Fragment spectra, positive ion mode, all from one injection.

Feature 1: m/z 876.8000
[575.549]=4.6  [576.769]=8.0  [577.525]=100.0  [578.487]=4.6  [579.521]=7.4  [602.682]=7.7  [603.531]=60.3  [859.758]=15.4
The ion is C55H106NO6+. It comes off at 28.5 min.

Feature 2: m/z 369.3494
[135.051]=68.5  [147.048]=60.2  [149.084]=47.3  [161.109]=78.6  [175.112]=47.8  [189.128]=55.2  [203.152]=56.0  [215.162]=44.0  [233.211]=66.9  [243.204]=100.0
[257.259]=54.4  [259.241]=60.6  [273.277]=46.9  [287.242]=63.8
The ion is C27H45+. A better scan would help confirm this. Some main peaks are unassigned, so the spectrum may be mixed. It comes off at 28.6 min.

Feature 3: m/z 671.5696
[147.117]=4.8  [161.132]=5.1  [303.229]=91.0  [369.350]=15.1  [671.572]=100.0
Tentatively the lipid CE 18:2 (C45H76O2, [M+Na]+). (p = 0.58). It comes off at 28.6 min.
Fragment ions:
- m/z 671.572 C45H76NaO2+ precursor
- m/z 369.350 C27H45+
- m/z 303.229 C18H32NaO2+
- m/z 161.132 C12H17+
- m/z 147.117 C11H15+

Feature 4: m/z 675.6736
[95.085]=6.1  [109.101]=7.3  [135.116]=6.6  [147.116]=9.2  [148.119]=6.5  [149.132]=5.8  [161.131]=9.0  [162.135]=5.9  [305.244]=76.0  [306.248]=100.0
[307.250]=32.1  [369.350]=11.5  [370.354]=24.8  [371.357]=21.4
Low-mass fragments fit 149.132 C11H17+, 147.116 C11H15+, 135.116 C10H15+, 109.101 C8H13+, 95.085 C7H11+. It comes off at 28.6 min.

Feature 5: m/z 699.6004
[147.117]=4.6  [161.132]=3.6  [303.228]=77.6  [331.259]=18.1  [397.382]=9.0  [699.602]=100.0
[M+Na]+ of C47H80O2; probably SE 29:1/18:2, CCCCCC=CCC=CCCCCCCCC(=O)OC1CCC2(C)C(=CCC3C2CCC2(C)C(C(C)CCC(CC)C(C)C)CCC32)C1 or a near isomer. (p = 0.76). It comes off at 28.6 min.
Fragment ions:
- m/z 699.602 C47H80NaO2+ precursor
- m/z 397.382 C29H49+
- m/z 331.259 C20H36NaO2+
- m/z 303.228 C18H32NaO2+
- m/z 161.132 C12H17+
- m/z 147.117 C11H15+
Chance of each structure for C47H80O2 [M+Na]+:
- SE 29:1/18:2, CCCCCC=CCC=CCCCCCCCC(=O)OC1CCC2(C)C(=CCC3C2CCC2(C)C(C(C)CCC(CC)C(C)C)CCC32)C1, p=0.76
- other, p=0.24

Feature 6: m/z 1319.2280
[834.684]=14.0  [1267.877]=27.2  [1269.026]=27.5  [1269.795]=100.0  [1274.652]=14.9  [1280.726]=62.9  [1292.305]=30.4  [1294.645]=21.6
Tentative composition C90H160NO4+. This ion alone may not settle the call. It comes off at 28.7 min.

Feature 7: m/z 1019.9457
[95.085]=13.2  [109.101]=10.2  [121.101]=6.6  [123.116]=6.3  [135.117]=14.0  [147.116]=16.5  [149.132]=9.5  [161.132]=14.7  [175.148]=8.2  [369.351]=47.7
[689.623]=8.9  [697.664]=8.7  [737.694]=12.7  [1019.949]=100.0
Likely formula C72H122O2 ([M+H]+, ion C72H123O2+). A better scan would help confirm this. (p = 0.71). It comes off at 28.7 min.
Fragment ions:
- m/z 1019.949 C72H123O2+ precursor
- m/z 737.694 C54H89+
- m/z 697.664 C51H85+
- m/z 689.623 C48H81O2+
- m/z 369.351 C27H45+
- m/z 175.148 C13H19+
- m/z 161.132 C12H17+
- m/z 149.132 C11H17+
- m/z 147.116 C11H15+
- m/z 135.117 C10H15+
- m/z 123.116 C9H15+
- m/z 121.101 C9H13+
- m/z 109.101 C8H13+
- m/z 95.085 C7H11+
Chance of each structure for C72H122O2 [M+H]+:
- CC(C)CCCC(C)C1CCC2C3CC=C4CC(CCCCCCCCC=CCCCCCCCC(=O)OC5CCC6(C)C(=CCC7C6CCC6(C)C(C(C)CCCC(C)C)CCC76)C5)CCC4(C)C3CCC12C, p=0.25
- other, p=0.75

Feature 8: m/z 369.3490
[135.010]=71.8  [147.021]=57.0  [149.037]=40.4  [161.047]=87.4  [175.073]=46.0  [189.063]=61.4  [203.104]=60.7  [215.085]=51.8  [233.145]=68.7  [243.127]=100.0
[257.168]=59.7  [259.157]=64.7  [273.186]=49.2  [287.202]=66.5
The ion is C27H45+. A better scan would help confirm this. Some main peaks are unassigned, so the spectrum may be mixed. It comes off at 28.7 min.

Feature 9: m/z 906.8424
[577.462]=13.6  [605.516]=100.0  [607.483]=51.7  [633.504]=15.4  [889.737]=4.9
The ion is C57H112NO6+. A better scan would help confirm this. Some main peaks are unassigned, so the spectrum may be mixed. It comes off at 28.8 min.

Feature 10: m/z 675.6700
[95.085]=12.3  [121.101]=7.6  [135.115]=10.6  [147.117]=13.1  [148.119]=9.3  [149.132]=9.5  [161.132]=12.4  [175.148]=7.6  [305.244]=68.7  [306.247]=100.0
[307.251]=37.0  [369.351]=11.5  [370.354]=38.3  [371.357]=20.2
Low-mass fragments fit 161.132 C12H17+, 149.132 C11H17+, 147.117 C11H15+, 121.101 C9H13+, 95.085 C7H11+. It comes off at 28.8 min.

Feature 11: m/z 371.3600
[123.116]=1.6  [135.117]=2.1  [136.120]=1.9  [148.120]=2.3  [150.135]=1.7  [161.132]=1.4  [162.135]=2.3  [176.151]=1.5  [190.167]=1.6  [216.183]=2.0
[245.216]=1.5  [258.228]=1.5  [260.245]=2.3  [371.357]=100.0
Low-mass fragments fit 161.132 C12H17+, 135.117 C10H15+, 123.116 C9H15+. It comes off at 28.8 min.

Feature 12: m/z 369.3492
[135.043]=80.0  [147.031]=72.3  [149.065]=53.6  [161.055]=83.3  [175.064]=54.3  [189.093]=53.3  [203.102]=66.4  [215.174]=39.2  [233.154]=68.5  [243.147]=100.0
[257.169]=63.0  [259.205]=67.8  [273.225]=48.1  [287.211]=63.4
The ion is C27H45+. A better scan would help confirm this. Some main peaks are unassigned, so the spectrum may be mixed. It comes off at 28.9 min.

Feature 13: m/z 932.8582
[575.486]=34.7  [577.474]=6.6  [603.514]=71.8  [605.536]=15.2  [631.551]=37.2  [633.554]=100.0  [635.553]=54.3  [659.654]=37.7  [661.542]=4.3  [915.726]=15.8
The ion is C59H114NO6+. A better scan would help confirm this. Some main peaks are unassigned, so the spectrum may be mixed. It comes off at 28.9 min.

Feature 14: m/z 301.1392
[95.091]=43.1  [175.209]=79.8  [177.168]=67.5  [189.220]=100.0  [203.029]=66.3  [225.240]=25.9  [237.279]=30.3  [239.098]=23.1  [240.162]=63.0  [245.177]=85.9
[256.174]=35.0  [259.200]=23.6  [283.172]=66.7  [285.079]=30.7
Tentative composition C16H22NaO4+. A better scan would help confirm this. It comes off at 28.9 min.

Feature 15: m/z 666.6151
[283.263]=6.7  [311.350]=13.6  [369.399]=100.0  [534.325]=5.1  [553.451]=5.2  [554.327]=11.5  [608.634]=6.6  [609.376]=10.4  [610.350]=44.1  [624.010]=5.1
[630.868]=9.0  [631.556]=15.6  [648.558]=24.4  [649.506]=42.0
The ion is C45H80NO2+. A better scan would help confirm this. Some main peaks are unassigned, so the spectrum may be mixed. It comes off at 28.9 min.

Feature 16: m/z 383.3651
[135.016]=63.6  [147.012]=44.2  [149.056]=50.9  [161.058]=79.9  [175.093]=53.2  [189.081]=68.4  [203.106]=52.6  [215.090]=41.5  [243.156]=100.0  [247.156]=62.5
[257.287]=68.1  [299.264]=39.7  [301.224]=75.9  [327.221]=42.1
The ion is C28H47+. A better scan would help confirm this. Some main peaks are unassigned, so the spectrum may be mixed. It comes off at 29.0 min.

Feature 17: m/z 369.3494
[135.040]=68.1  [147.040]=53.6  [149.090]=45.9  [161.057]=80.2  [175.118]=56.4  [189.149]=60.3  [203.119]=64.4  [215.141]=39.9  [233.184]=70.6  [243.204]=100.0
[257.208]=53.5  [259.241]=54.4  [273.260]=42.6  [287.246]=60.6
Tentative composition C27H45+. A better scan would help confirm this. Some main peaks are unassigned, so the spectrum may be mixed. It comes off at 29.0 min.

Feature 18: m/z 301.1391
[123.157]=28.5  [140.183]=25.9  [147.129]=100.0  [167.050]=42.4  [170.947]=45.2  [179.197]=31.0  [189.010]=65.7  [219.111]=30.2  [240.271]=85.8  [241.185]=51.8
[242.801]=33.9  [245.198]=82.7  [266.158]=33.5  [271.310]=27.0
Tentative composition C16H22NaO4+. A better scan would help confirm this. It comes off at 29.1 min.

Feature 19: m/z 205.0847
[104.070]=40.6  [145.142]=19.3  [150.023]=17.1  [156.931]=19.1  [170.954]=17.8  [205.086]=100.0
Tentative composition C12H13O3+. It comes off at 29.1 min.

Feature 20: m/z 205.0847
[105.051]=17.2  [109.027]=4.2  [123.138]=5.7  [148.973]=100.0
Tentative composition C12H13O3+. A better scan would help confirm this. Some main peaks are unassigned, so the spectrum may be mixed. It comes off at 29.1 min.

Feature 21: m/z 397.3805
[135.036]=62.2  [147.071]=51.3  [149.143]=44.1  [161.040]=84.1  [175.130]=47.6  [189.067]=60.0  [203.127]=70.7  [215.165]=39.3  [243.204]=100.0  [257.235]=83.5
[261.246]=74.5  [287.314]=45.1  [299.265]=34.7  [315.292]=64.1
Tentative composition C29H49+. A better scan would help confirm this. Some main peaks are unassigned, so the spectrum may be mixed. It comes off at 29.1 min.

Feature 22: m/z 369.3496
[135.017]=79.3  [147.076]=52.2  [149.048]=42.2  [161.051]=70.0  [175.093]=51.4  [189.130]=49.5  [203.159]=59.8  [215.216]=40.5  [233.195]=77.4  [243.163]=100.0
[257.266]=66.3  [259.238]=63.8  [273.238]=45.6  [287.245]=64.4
The ion is C27H45+. A better scan would help confirm this. Some main peaks are unassigned, so the spectrum may be mixed. It comes off at 29.2 min.

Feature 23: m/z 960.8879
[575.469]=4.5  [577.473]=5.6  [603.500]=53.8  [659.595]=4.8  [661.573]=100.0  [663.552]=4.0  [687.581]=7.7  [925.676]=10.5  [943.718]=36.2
Tentative composition C61H118NO6+. It comes off at 29.2 min.

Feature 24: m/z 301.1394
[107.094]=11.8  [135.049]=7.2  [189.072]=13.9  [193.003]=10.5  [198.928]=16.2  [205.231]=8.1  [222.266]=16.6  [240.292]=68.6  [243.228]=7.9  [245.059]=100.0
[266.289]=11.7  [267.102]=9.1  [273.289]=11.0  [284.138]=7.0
Tentative composition C16H22NaO4+. A better scan would help confirm this. It comes off at 29.2 min.

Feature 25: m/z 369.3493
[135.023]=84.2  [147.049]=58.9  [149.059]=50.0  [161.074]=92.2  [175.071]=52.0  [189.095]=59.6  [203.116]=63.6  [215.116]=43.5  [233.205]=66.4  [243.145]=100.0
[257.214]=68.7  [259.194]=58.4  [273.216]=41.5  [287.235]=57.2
The ion is C27H45+. A better scan would help confirm this. Some main peaks are unassigned, so the spectrum may be mixed. It comes off at 29.3 min.

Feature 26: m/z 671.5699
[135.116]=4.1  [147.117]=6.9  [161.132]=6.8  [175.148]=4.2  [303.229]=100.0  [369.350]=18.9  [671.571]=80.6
Tentatively the lipid CE 18:2 (C45H76O2, [M+Na]+). (p = 0.58). It comes off at 29.3 min.
Fragment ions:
- m/z 671.571 C45H76NaO2+ precursor
- m/z 369.350 C27H45+
- m/z 303.229 C18H32NaO2+
- m/z 175.148 C13H19+
- m/z 161.132 C12H17+
- m/z 147.117 C11H15+
- m/z 135.116 C10H15+

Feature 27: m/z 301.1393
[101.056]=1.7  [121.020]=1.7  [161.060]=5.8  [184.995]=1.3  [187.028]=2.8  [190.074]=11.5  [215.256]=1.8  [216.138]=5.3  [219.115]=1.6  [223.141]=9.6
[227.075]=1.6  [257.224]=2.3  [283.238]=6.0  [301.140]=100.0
Tentative composition C16H22NaO4+. A better scan would help confirm this. It comes off at 29.4 min.

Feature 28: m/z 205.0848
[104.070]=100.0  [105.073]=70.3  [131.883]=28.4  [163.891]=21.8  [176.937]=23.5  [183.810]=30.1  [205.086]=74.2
Tentative composition C12H13O3+. A better scan would help confirm this. It comes off at 29.4 min.

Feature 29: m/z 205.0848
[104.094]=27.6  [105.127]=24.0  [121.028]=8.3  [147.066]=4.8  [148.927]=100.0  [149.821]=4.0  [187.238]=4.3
Tentative composition C12H13O3+. A better scan would help confirm this. Some main peaks are unassigned, so the spectrum may be mixed. It comes off at 29.4 min.

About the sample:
Organism: Homo sapiens
Instrument: LTQ Velos ETD
Study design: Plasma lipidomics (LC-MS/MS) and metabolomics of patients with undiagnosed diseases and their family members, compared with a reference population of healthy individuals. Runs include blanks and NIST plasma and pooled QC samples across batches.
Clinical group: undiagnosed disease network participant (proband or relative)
Material: blood plasma
Method: LC-MS/MS lipidomics, positive mode
Data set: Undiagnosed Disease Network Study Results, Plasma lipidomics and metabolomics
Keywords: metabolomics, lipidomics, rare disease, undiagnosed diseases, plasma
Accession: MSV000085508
